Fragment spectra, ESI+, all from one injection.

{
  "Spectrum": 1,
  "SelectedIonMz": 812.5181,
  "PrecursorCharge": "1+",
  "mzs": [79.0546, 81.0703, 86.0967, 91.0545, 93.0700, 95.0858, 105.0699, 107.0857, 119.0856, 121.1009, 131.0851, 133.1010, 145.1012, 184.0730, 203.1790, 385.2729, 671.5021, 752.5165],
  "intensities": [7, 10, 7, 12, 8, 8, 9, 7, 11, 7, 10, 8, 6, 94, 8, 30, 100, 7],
  "assignment": ["C6H7+", "C6H9+", "C5H12N+", "C7H7+", "C7H9+", "C7H11+", "C8H9+", "C8H11+", "C9H11+", "C9H13+", "C10H11+", "C10H13+", "C11H13+", "C5H15NO4P+", "C15H23+", "", "", ""]
}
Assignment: The ion is C47H75NO8P+. Likely class: Glycerophospholipids. Estimated probability 1.00. RT 500 s. CE 25.

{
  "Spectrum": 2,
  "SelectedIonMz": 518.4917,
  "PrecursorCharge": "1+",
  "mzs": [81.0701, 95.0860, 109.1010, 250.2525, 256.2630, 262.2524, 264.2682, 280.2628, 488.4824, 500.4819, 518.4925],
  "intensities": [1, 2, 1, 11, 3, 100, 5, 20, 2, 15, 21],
  "assignment": ["", "", "", "C17H32N+", "", "C18H32N+", "C18H34N+", "C18H34NO+", "", "C34H62NO+ loss of H2O", "C34H64NO2+ (precursor)"]
}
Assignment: A weak lead: Cer 34:2;O2, C34H65NO3, [M+H-H2O]+. Estimated probability 0.57. RT 512 s. CE 25.

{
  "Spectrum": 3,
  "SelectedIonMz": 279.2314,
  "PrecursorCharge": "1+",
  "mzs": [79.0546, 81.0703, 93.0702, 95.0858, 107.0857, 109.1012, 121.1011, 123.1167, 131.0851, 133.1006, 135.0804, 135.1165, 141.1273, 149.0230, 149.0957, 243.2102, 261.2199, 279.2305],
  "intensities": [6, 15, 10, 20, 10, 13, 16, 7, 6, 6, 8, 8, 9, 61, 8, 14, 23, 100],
  "assignment": ["C6H7+", "C6H9+ loss of C12H22O2", "C7H9+ loss of C11H22O2", "C7H11+ loss of C11H20O2", "C8H11+ loss of C10H20O2", "C8H13+ loss of C10H18O2", "C9H13+ loss of C9H18O2", "C9H15+ loss of C9H16O2", "C10H11+ loss of C8H20O2", "C10H13+ loss of C8H18O2", "C9H11O+ loss of C9H20O", "C10H15+ loss of C8H16O2", "C9H17O+ loss of C9H14O", "", "C10H13O+ loss of C8H18O", "C18H27+ loss of 2 H2O", "", "C18H31O2+ (precursor)"]
}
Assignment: The ion is C18H31O2+. Estimated probability 1.00. RT 524 s. CE 25.

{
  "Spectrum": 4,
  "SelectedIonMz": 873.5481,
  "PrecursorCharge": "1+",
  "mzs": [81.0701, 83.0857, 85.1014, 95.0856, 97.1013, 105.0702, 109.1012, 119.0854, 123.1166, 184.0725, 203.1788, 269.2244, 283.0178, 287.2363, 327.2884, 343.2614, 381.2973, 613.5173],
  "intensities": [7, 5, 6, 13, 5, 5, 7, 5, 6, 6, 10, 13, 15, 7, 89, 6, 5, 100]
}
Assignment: The ion is C46H82O13P+. RT 526 s. CE 25.

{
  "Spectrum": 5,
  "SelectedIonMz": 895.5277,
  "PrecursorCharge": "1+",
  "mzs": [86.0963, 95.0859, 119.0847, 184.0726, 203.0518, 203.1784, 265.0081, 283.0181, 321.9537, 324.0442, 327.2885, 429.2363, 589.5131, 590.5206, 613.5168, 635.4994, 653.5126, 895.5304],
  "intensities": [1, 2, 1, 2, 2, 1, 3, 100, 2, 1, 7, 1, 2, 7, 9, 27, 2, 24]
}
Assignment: The ion is C46H81NaO13P+. RT 527 s. CE 25.

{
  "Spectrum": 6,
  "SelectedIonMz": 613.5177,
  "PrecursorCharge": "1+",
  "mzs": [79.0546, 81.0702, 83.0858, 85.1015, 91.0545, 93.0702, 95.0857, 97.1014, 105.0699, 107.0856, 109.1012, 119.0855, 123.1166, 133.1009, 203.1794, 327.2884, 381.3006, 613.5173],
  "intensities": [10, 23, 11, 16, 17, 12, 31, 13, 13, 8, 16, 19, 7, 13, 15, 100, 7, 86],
  "assignment": ["C6H7+", "C6H9+", "C6H11+", "C6H13+", "C7H7+", "C7H9+", "C7H11+", "C7H13+", "C8H9+", "C8H11+", "C8H13+", "C9H11+", "C9H15+", "C10H13+", "C15H23+", "", "C23H41O4+", "C40H69O4+ (precursor)"]
}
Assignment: The ion is C40H69O4+. Likely class: Glycerolipids. Estimated probability 0.98. RT 530 s. CE 25.

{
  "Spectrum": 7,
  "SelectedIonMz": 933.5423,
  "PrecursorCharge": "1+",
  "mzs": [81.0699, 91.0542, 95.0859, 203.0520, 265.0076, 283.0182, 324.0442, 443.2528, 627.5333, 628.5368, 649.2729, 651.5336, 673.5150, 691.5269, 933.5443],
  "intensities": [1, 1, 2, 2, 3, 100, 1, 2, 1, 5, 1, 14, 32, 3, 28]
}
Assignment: The ion is C49H83NaO13P+. RT 543 s. CE 25.

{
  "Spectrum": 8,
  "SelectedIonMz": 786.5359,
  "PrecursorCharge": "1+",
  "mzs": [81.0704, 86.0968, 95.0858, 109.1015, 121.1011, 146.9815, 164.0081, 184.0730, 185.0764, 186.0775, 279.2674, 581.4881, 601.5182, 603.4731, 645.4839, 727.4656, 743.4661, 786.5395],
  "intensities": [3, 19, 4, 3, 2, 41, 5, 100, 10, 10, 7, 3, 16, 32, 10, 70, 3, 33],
  "assignment": ["", "C5H12N+", "", "", "", "C2H5NaO4P+", "C2H8NNaO4P+", "", "", "", "", "", "", "C32H69NaO6P+ loss of C12H9NO", "", "C41H69NaO7P+ loss of C3H9N", "", "C44H78NNaO7P+ (precursor)"]
}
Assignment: Best ion formula, uncertain: C44H78NNaO7P+. Estimated probability 0.74. RT 548 s. CE 25.

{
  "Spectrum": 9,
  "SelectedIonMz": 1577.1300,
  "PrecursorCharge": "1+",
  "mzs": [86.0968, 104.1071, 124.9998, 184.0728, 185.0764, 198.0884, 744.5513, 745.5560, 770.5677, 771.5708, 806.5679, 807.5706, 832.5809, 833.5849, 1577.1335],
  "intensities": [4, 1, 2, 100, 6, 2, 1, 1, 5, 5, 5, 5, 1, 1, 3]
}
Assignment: Probably PC 36:5, C44H78NO8P, as [2M+NH4]+. This ion alone may not settle the call. Estimated probability 0.83. RT 548 s. CE 25.

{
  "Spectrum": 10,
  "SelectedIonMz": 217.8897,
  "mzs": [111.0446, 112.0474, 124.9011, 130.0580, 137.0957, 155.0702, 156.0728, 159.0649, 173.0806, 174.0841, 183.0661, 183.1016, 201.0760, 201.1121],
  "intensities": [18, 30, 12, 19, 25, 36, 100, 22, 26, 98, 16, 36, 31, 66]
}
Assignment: No confident formula. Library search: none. RT 550 s. CE 25.

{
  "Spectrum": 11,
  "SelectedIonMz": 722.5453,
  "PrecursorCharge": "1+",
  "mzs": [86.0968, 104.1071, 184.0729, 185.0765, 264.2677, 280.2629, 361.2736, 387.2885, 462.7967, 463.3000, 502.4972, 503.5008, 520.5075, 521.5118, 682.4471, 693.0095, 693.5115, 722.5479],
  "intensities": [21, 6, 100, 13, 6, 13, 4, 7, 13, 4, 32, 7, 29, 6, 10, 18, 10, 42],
  "assignment": ["C5H12N+", "C5H14NO+", "C5H15NO4P+", "", "", "C18H34NO+", "", "C25H39O3+", "", "", "C34H64NO+", "", "C34H66NO2+", "", "", "", "C40H72NO6P+•", "C42H77NO6P+ (precursor)"]
}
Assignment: Probably PC O-34:4, C42H78NO7P, as [M+H-H2O]+. Estimated probability 0.80. RT 550 s. CE 25.

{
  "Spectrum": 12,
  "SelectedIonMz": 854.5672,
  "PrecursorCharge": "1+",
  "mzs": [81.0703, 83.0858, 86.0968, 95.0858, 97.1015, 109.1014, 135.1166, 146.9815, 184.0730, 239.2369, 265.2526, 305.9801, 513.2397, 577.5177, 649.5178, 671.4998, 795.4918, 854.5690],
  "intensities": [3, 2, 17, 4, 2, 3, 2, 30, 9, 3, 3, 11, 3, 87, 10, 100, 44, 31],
  "assignment": ["", "", "C5H12N+", "C7H11+", "", "", "", "C2H5NaO4P+", "", "", "", "", "", "", "", "", "C45H73NaO8P+ loss of C3H9N", "C48H82NNaO8P+ (precursor)"]
}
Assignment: Ion C48H82NNaO8P+, likely [M+Na]+ of C48H82NO8P; structure open. This scan alone may not settle the call. Estimated probability 0.87. RT 557 s. CE 25.

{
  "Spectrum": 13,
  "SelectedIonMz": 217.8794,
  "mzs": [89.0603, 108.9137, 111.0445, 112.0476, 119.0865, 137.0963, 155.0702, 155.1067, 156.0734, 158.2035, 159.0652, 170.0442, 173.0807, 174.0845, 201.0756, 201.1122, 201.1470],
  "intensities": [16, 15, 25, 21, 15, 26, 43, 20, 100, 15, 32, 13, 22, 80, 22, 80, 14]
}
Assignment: No confident formula. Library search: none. The spectrum may be mixed. RT 567 s. CE 25.

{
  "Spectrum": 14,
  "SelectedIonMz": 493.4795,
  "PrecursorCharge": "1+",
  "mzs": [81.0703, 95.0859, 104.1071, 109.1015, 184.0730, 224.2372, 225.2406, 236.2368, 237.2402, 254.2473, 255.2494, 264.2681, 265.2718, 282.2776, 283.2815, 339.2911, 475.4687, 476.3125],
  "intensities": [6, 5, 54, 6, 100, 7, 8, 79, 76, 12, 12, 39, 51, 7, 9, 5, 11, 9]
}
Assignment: Low-mass fragments fit 109.1015 C8H13+, 104.1071 C5H14NO+, 95.0859 C7H11+, 81.0703 C6H9+. Often a marker: 104.1071 (choline); isomers are possible. No confident formula. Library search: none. RT 569 s. CE 25.

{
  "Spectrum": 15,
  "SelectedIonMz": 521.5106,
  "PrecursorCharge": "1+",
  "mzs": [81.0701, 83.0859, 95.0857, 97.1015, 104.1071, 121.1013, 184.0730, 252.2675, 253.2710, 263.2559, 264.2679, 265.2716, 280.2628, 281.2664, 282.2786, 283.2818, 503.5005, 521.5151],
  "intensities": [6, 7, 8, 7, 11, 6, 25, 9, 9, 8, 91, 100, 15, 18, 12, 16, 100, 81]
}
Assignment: The ion is C34H66NO2+. What was isolated is the M+1 isotope of that ion. RT 574 s. CE 25.

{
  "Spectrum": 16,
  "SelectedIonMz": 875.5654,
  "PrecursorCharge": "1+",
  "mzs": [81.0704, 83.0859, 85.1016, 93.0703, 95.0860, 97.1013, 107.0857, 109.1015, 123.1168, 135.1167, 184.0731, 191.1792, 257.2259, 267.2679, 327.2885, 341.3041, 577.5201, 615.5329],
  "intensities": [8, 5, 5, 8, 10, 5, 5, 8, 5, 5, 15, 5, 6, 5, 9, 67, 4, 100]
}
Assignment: The ion is C46H84O13P+. RT 581 s. CE 25.

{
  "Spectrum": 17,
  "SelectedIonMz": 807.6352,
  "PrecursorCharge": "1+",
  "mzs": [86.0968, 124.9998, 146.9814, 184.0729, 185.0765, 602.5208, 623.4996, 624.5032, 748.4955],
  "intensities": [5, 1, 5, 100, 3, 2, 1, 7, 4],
  "assignment": ["C5H12N+", "", "", "C5H15NO4P+", "", "", "", "", ""]
}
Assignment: A weak lead: SM 42:5;O2, C47H87N2O6P, [M+H]+. Estimated probability 0.69. RT 592 s. CE 25.

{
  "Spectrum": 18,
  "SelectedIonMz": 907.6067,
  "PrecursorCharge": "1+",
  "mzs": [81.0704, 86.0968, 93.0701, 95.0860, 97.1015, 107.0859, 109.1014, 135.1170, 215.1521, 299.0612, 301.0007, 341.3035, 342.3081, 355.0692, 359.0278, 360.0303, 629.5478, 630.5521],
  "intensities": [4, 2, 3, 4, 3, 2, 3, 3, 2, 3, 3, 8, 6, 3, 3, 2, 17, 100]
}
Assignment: Lipid PI 38:3 (C47H85O13P, [M+NH4]+); chains and positions are not fixed. What was isolated is the M+1 isotope of that ion. Estimated probability 0.91. RT 596 s. CE 25.

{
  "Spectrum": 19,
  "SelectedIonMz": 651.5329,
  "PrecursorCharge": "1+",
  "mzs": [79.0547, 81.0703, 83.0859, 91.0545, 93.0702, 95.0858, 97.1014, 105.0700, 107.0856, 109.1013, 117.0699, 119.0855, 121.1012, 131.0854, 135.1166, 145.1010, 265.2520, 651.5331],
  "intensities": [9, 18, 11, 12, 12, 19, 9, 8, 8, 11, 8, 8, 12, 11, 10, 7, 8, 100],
  "assignment": ["C6H7+", "C6H9+", "C6H11+", "C7H7+", "C7H9+", "C7H11+", "C7H13+", "C8H9+", "C8H11+", "C8H13+", "C9H9+", "C9H11+", "C9H13+", "C10H11+", "C10H15+", "C11H13+", "C18H33O+", "C43H71O4+ (precursor)"]
}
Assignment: Best ion formula, uncertain: C43H71O4+. RT 597 s. CE 25.

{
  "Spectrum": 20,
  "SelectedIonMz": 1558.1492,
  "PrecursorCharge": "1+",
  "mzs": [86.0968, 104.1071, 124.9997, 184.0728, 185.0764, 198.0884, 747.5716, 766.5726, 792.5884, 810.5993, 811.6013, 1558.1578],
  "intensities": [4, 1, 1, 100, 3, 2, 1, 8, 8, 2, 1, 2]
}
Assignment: A weak lead: PC O-36:4, C44H82NO7P, [2M+Na]+. This ion alone may not settle the call. Estimated probability 0.63. RT 597 s. CE 25.

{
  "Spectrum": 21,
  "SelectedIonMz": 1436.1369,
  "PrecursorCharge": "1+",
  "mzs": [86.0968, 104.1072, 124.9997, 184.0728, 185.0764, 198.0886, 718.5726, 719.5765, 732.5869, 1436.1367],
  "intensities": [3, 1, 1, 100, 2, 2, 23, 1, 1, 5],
  "assignment": ["", "", "", "C5H15NO4P+", "", "", "", "", "", "C80H161N2O14P2+ (precursor)"]
}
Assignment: Probably PC O-32:1, C40H80NO7P, as [2M+H]+. This ion alone may not settle the call. Estimated probability 0.82. RT 610 s. CE 25.

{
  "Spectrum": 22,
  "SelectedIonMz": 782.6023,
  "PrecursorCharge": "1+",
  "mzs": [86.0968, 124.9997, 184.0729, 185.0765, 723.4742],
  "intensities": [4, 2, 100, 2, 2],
  "assignment": ["", "", "C5H15NO4P+", "", ""]
}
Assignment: Best ion formula, uncertain: C45H85NO7P+. Estimated probability 0.85. The spectrum may be mixed. RT 611 s. CE 25.

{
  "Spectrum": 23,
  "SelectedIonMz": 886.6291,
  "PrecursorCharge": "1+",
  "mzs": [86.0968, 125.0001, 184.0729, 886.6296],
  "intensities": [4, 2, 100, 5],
  "assignment": ["C5H12N+", "", "C5H15NO4P+", "C52H89NO8P+ (precursor)"]
}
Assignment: Ion C52H89NO8P+, likely [M+H]+ of C52H88NO8P; structure open. Estimated probability 0.88. RT 614 s. CE 25.

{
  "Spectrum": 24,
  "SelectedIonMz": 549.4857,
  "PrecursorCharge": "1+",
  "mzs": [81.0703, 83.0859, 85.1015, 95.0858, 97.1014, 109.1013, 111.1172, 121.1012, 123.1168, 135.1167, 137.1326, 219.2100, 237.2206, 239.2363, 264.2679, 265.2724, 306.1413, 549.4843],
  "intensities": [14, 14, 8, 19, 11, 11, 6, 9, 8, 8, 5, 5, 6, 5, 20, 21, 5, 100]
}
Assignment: Low-mass fragments fit 137.1326 C10H17+, 135.1167 C10H15+, 123.1168 C9H15+, 121.1012 C9H13+, 111.1172 C8H15+, 109.1013 C8H13+, 97.1014 C7H13+, 95.0858 C7H11+, 85.1015 C6H13+, 83.0859 C6H11+, 81.0703 C6H9+. No confident formula. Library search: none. RT 615 s. CE 25.

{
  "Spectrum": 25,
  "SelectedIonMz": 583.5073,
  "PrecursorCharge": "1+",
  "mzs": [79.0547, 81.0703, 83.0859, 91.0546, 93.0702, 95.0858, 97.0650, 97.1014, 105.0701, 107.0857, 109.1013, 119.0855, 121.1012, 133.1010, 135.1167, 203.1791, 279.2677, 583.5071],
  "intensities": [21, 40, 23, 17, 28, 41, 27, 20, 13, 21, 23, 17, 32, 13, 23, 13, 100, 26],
  "assignment": ["C6H7+", "C6H9+", "C6H11+", "C7H7+", "C7H9+", "C7H11+", "C6H9O+", "C7H13+", "C8H9+", "C8H11+", "C8H13+", "C9H11+", "C9H13+", "C10H13+", "C10H15+", "C15H23+", "C19H35O+", "C39H67O3+ (precursor)"]
}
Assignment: Best ion formula, uncertain: C39H67O3+. RT 617 s. CE 25.

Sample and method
Organism or sample type: Homo sapiens
Instrument: ABI Sciex 6600 TripleTOF
Study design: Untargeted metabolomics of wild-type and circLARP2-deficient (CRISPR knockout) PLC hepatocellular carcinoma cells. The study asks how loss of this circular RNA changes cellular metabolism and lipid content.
Genotype: wild type
Strain: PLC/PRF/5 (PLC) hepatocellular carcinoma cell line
Material: Cultured cells
This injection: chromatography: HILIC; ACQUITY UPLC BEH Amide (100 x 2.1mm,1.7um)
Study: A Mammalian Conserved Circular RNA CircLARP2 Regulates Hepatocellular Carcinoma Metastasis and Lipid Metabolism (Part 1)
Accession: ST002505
